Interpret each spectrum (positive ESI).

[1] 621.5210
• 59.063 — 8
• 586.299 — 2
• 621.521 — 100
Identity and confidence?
Ion formula probably C37H69N2O5+. This ion alone may not settle the call. RT 6.8 min.

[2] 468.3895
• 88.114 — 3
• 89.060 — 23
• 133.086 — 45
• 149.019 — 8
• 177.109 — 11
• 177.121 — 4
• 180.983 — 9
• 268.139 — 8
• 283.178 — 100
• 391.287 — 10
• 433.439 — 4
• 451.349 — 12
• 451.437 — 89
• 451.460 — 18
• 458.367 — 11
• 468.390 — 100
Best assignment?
C24H54NO7+; most likely C24H50O7 as [M+NH4]+. No structure assigned. RT 7.0 min.

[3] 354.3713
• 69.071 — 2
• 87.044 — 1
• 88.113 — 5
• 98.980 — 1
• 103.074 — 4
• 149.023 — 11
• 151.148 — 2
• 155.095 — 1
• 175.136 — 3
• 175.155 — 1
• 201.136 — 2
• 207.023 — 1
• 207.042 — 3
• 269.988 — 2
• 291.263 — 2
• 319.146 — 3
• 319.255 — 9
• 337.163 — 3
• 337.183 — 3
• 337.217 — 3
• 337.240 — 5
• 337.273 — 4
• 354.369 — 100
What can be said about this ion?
Fragments with one fitting formula: 151.148 C11H19+, 88.113 C5H14N+, 87.044 C4H7O2+, 69.071 C5H9+. RT 5.9 min.

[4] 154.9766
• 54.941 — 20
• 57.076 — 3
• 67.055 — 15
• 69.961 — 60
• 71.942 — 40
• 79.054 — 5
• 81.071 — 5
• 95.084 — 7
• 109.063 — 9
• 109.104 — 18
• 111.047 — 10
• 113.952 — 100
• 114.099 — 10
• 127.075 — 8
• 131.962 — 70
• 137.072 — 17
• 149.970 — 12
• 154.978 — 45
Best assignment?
Likely inorganic or metal-containing ion. RT 6.7 min.

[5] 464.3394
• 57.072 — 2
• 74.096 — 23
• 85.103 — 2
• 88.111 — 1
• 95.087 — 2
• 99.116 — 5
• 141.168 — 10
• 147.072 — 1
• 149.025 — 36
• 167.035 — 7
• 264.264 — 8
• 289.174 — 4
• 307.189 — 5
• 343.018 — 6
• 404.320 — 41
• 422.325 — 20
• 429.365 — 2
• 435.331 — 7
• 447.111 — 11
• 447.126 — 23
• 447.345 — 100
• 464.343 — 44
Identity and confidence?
Losses from the precursor: C2H4O2 to 404.320. Fragments with one fitting formula: 74.096 C4H12N+. RT 5.5 min.

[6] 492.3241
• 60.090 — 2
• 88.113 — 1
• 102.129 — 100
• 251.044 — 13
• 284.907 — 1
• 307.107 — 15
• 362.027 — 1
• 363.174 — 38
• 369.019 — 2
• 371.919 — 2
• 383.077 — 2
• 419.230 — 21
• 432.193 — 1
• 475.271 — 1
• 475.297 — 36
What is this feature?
Candidate ion formulas, none certain: C27H46N3O3S+ (score 0.48, explains 59%). Losses from the precursor: NH3 to 475.297. Fragments with one fitting formula: 102.129 C6H16N+. RT 5.5 min.

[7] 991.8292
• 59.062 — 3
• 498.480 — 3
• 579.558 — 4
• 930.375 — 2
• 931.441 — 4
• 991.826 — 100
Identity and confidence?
Ion formula probably C59H111N2O9+. This ion alone may not settle the call. RT 6.6 min.

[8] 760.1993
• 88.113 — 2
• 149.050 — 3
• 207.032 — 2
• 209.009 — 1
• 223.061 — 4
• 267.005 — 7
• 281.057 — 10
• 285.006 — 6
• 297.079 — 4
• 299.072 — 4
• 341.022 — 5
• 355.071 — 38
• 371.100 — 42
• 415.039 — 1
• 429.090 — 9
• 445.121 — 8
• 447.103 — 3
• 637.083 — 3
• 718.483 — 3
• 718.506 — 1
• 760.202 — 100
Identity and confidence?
Likely siloxane background ion. RT 6.8 min.

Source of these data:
Method: reversed phase LC-QTOF
Run type: standard
Material: lipid standards
Dataset: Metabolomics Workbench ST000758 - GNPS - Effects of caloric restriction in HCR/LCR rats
